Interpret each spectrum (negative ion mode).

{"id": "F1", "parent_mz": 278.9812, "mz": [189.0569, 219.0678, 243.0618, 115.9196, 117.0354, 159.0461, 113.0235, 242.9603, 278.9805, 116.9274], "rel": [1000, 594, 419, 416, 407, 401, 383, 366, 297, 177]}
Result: Neutral losses: 2 H2O to 242.9603. The spectrum may be mixed. Retention time: 1.0 min. Collision energy 25.

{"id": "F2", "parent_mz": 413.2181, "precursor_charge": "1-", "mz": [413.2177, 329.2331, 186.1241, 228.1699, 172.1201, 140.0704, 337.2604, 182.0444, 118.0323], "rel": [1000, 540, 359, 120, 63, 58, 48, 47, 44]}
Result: Best ion formula, uncertain: C21H33O8-. This scan alone may not settle the call. Retention time: 1.1 min. Collision energy 25.

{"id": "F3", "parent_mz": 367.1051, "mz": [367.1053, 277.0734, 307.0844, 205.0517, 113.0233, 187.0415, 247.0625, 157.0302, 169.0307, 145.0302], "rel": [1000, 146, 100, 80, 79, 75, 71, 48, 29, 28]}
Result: Neutral losses: C2H4O2 to 307.0844, C6H10O5 to 205.0517, C6H12O6 to 187.0415. Retention time: 1.0 min. Collision energy 25.

{"id": "F4", "parent_mz": 374.2449, "precursor_charge": "1-", "mz": [374.2445, 189.0699, 169.0974, 141.0658, 332.1645, 298.1588, 172.0429, 326.1765, 228.2531, 301.2203], "rel": [1000, 114, 58, 32, 28, 26, 22, 16, 15, 13], "ion": ["C21H32N3O3- precursor", "C15H9-", "C8H13N2O2-", "", "", "", "", "", "", ""]}
Result: Best ion formula, uncertain: C21H32N3O3-. This ion alone may not settle the call. Retention time: 1.1 min. Collision energy 25.

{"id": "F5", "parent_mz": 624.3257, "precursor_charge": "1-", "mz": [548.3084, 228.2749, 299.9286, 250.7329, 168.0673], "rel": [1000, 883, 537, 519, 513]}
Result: Best ion formula, uncertain: C29H46N5O10-. This ion alone may not settle the call. Much of the strong signal is not assigned to this ion. Retention time: 1.1 min. Collision energy 25.

{"id": "F6", "parent_mz": 417.2353, "precursor_charge": "1-", "mz": [357.2141, 355.1981, 186.1237, 387.2247, 112.9845, 371.2295, 369.2102, 325.1877, 167.0820, 169.0978], "rel": [1000, 499, 403, 262, 254, 226, 145, 128, 125, 114], "ion": ["C16H29N4O5- loss of C2H4O2", "C16H27N4O5- loss of C2H6O2", "C8H16N3O2-", "C17H31N4O6- loss of CH2O", "", "C17H31N4O5- loss of CH2O2", "", "C15H25N4O4- loss of C3H8O3", "C8H11N2O2-", "C8H13N2O2-"]}
Result: Best ion formula, uncertain: C18H33N4O7-. Likely class: Polypeptides. Retention time: 1.1 min. Collision energy 25.

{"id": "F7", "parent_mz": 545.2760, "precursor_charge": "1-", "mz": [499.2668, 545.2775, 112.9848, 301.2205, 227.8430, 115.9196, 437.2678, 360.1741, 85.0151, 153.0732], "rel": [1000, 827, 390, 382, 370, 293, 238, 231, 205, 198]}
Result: The ion is C30H41O9-. This scan alone may not settle the call. Retention time: 1.1 min. Collision energy 25.

{"id": "F8", "parent_mz": 620.2977, "precursor_charge": "1-", "mz": [544.2814, 574.2909, 359.1765, 228.9216, 112.9844, 270.1483, 189.0695, 319.7396, 198.1241, 102.0974], "rel": [1000, 427, 242, 130, 101, 91, 75, 73, 70, 58], "ion": ["C24H42N5O7S- loss of C2H4O3", "C25H44N5O8S- loss of CH2O2", "C15H27N4O4S-", "", "", "", "C7H13N2O2S-", "", "C9H16N3O2-", ""]}
Result: Best ion formula, uncertain: C26H46N5O10S-. Retention time: 1.1 min. Collision energy 25.

{"id": "F9", "parent_mz": 574.2921, "precursor_charge": "1-", "mz": [544.2812, 359.1755, 574.2900, 270.1456, 189.0695, 512.2550, 556.2815, 317.1666, 502.2704, 186.1248], "rel": [1000, 495, 130, 99, 88, 75, 63, 49, 48, 42], "ion": ["C24H42N5O7S- loss of CH2O", "C15H27N4O4S-", "C25H44N5O8S- precursor", "C12H20N3O4-", "C7H13N2O2S-", "C23H38N5O6S- loss of C2H6O2", "C25H42N5O7S- loss of H2O", "", "C22H40N5O6S- loss of C3H4O2", "C8H16N3O2-"]}
Result: Best ion formula, uncertain: C25H44N5O8S-. This ion alone may not settle the call. Retention time: 1.1 min. Collision energy 25.

{"id": "F10", "parent_mz": 450.1917, "precursor_charge": "1-", "mz": [374.1753, 386.1754, 189.0697, 181.0974, 404.2271, 354.1508, 420.2326, 129.0660, 169.0969, 332.1658], "rel": [1000, 321, 242, 188, 77, 70, 65, 64, 63, 56], "ion": ["C16H28N3O5S- loss of C2H4O3", "C17H28N3O5S- loss of CH2O2 + H2O", "C7H13N2O2S-", "C9H13N2O2-", "", "", "", "C5H9N2O2-", "", ""]}
Result: Best ion formula, uncertain: C18H32N3O8S-. Retention time: 1.0 min. Collision energy 25.

{"id": "F11", "parent_mz": 404.1861, "precursor_charge": "1-", "mz": [374.1753, 189.0697, 181.0978, 129.0660, 169.0976, 332.1654, 386.1752, 298.1596, 242.1185, 172.0433], "rel": [1000, 585, 262, 225, 206, 114, 110, 103, 96, 90], "ion": ["C16H28N3O5S- loss of CH2O", "C7H13N2O2S-", "C9H13N2O2-", "C5H9N2O2-", "C8H13N2O2-", "C14H26N3O4S- loss of C3H4O2", "C17H28N3O5S- loss of H2O", "C14H24N3O2S-", "", "C7H10NO2S-"]}
Result: Ion C17H30N3O6S-, likely [M-H]- of C17H31N3O6S; structure open. This ion alone may not settle the call. Retention time: 1.1 min. Collision energy 25.

{"id": "F12", "parent_mz": 220.0823, "precursor_charge": "1-", "mz": [100.0393, 101.0234, 152.0297, 119.0340, 148.0432, 89.0233, 136.0342, 188.0340, 88.0394, 99.9260], "rel": [1000, 917, 746, 699, 521, 346, 179, 174, 173, 163], "ion": ["C4H6NO2-", "C4H5O3-", "", "C4H7O4-", "", "", "", "", "C3H6NO2-", ""]}
Result: Ion C8H14NO6-, likely [M-H]- of C8H15NO6; structure open. Likely class: Organooxygen compounds. Retention time: 1.1 min. Collision energy 25.
Chance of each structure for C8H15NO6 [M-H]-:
  N-acetylglucosamine, CC(=O)NC1C(O)OC(CO)C(O)C1O (0.20)
  N-Acetyl-D-Mannosamine, CC(=O)NC(C=O)C(O)C(O)C(O)CO (0.13)
  other (0.67)

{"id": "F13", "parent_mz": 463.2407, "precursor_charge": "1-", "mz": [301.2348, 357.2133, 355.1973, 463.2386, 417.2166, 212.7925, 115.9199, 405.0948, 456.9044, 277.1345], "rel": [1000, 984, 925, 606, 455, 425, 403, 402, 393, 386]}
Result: Best ion formula, uncertain: C19H35N4O9-. This ion alone may not settle the call. Retention time: 1.1 min. Collision energy 25.

{"id": "F14", "parent_mz": 438.1705, "precursor_charge": "1-", "mz": [408.1599, 189.0698, 215.0820, 186.0556, 203.0822, 420.1616, 141.0656, 218.0820, 366.1506, 172.0427], "rel": [1000, 841, 227, 211, 162, 157, 113, 99, 98, 66], "ion": ["C19H26N3O5S- loss of CH2O", "C7H13N2O2S-", "C12H11N2O2-", "", "C11H11N2O2-", "", "", "C12H12NO3-", "", "C7H10NO2S-"]}
Result: Ion C20H28N3O6S-, likely [M-H]- of C20H29N3O6S; structure open. Likely class: Polypeptides. This ion alone may not settle the call. Retention time: 1.1 min. Collision energy 25.

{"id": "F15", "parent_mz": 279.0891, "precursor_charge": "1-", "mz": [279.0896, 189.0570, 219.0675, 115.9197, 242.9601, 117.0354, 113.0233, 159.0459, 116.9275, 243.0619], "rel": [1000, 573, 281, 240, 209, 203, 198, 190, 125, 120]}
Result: Reads as iron adduct ion (FeC8H21N3O4-). Retention time: 1.1 min. Collision energy 25.

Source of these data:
Organism: Mus musculus
Instrument: Thermo Q Exactive Plus Orbitrap
Study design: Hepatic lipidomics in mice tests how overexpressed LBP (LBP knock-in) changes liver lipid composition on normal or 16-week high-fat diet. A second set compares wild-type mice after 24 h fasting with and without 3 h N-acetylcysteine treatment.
Run details: genotype: wild type; material: liver; treatment: 24 h fasting, no NAC; method: negative mode, reversed phase C18; chromatography: Reversed phase; ACQUITY UPLC CSH C18 (100 x 2.1mm,1.7um)
Dataset: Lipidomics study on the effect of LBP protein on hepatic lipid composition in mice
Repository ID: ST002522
